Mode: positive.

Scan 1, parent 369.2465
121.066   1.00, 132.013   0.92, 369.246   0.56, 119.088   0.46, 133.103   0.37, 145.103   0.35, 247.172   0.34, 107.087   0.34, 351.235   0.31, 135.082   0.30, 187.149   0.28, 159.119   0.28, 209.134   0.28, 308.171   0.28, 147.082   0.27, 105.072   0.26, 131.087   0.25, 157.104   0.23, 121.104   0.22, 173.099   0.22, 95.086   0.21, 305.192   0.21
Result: Losses from the precursor: H2O to 351.235. Low-mass fragments fit 107.087 C8H11+. It comes off at 303 s.

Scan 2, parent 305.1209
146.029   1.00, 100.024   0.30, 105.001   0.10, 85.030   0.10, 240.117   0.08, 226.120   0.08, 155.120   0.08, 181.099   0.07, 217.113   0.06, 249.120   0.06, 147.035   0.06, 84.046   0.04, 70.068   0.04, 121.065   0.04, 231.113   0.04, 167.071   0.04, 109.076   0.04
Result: Ion formula probably C12H21N2O5S+. This scan alone may not settle the call. Some main peaks are unassigned, so the spectrum may be mixed. It comes off at 196 s.

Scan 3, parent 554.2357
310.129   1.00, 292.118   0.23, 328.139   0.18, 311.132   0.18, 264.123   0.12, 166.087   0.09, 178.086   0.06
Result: Candidate ion formulas, none certain: C23H41NO12P+, score 0.17; C28H37NNaO9+, score 0.08. It comes off at 32 s.

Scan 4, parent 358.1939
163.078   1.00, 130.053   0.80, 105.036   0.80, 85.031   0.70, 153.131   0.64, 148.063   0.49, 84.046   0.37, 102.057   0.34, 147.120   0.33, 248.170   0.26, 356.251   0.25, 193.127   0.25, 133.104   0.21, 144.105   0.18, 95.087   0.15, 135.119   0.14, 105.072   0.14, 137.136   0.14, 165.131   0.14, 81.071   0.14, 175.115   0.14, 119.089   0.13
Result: Low-mass fragments fit 135.119 C10H15+, 102.057 C4H8NO2+, 95.087 C7H11+, 84.046 C4H6NO+, 81.071 C6H9+. Commonly read as 84.046 (glutamate or glutamine fragment), though other structures fit. It comes off at 277 s.

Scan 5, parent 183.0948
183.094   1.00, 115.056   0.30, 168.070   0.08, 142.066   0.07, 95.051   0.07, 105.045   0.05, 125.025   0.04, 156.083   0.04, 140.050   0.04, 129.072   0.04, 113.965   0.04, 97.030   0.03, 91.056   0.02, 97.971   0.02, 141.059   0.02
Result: Losses from the precursor: HCN to 156.083. Candidate ion formulas, none certain: C9H15N2S+, score 0.15. It comes off at 177 s.

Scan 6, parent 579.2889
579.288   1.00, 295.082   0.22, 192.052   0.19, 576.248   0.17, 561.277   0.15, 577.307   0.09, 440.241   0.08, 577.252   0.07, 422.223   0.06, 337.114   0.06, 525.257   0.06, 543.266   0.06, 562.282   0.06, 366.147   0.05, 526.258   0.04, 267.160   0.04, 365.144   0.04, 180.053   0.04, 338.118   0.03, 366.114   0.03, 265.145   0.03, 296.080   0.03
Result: Losses from the precursor: H2O to 561.277, 2 H2O to 543.266, 3 H2O to 525.257. It comes off at 258 s.

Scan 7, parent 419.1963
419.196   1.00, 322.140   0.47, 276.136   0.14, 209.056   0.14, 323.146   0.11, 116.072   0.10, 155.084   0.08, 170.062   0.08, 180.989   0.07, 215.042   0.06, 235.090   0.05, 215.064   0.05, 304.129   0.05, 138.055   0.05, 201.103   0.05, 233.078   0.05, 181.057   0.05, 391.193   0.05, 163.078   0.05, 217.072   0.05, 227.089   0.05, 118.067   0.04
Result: Low-mass fragments fit 116.072 C5H10NO2+. It comes off at 183 s.

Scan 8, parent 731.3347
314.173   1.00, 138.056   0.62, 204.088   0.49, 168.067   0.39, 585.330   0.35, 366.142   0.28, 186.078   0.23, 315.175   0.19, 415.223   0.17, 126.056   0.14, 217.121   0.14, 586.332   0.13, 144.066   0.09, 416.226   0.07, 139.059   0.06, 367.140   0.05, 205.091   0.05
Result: Unknown. It comes off at 144 s.

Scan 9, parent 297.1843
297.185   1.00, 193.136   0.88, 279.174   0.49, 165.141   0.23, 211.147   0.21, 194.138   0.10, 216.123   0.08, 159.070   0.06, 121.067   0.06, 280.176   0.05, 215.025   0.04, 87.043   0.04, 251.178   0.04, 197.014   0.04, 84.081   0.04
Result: Losses from the precursor: H2O to 279.174, C5H8O4 to 165.141. It comes off at 169 s.

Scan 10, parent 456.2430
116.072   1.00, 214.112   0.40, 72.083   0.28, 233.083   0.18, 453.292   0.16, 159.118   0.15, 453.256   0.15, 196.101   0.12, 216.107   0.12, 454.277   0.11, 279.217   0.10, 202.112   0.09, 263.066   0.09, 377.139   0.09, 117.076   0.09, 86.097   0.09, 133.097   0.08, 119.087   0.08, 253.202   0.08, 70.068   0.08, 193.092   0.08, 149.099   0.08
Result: Low-mass fragments fit 116.072 C5H10NO2+, 86.097 C5H12N+, 72.083 C4H10N+. It comes off at 232 s.

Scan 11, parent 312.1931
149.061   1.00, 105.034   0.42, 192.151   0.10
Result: Candidate ion formulas, none certain: C15H26N3O4+, score 0.19. It comes off at 133 s.

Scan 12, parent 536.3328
213.123   1.00 <C10H17N2O3+>, 116.071   0.14 <C5H10NO2+>, 214.126   0.12, 86.097   0.12 <C5H12N+>, 70.066   0.05 <C4H8N+>
Result: Ion formula probably C28H46N3O7+. (p = 0.68). It comes off at 333 s.

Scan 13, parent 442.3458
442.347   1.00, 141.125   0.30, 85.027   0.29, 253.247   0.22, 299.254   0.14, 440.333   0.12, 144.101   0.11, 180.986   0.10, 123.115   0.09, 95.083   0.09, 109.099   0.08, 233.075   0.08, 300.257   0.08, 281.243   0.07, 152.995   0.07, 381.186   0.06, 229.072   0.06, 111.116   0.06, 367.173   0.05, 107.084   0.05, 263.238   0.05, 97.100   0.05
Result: Low-mass fragments fit 111.116 C8H15+, 97.100 C7H13+. It comes off at 378 s.

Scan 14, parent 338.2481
110.073   1.00, 156.079   0.78 <C11H10N+ (C7H22N2O3 lost)>, 149.062   0.11, 85.029   0.09 <C4H5O2+>, 111.075   0.07, 95.061   0.05 <C5H7N2+>, 157.082   0.05, 105.036   0.04, 83.062   0.04 <C4H7N2+>
Result: [M+H]+ of C18H31N3O3; a weak lead is 2-(dodecanoylamino)-3-(1H-imidazol-5-yl)propanoic acid, CCCCCCCCCCCC(=O)NC(Cc1cnc[nH]1)C(=O)O or something close to it. Class: Carboxylic acids and derivatives. (p = 0.58). It comes off at 303 s.
Possible structures for C18H31N3O3 [M+H]+ (probability): 58% 2-(dodecanoylamino)-3-(1H-imidazol-5-yl)propanoic acid, CCCCCCCCCCCC(=O)NC(Cc1cnc[nH]1)C(=O)O | 42% other

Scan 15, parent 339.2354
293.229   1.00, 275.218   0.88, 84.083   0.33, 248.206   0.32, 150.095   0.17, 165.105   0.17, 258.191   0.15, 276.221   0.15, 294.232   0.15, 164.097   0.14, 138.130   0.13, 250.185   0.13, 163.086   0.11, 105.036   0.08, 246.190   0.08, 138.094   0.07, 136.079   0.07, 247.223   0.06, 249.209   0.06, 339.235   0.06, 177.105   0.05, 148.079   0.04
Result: Losses from the precursor: CH2O2 to 293.229, CH2O2 + H2O to 275.218. It comes off at 279 s.

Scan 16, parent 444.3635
444.364   1.00 <precursor>, 85.027   0.65 <C4H5O2+>, 367.280   0.14, 144.100   0.12, 265.249   0.04, 368.283   0.03, 86.030   0.03, 297.201   0.03
Result: Ion formula probably C25H50NO5+. This scan alone may not settle the call. (p = 0.82). It comes off at 367 s.

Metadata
Source: Homo sapiens
Acquired on: maXis
Preparation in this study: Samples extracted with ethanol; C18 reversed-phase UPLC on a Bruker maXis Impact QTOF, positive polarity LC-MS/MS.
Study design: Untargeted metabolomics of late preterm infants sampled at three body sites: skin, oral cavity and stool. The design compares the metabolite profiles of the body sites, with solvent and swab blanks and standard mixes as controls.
Material: feces
Method: C18 RP-UPLC maXis Impact positive mode
Clinical group: healthy late preterm infant
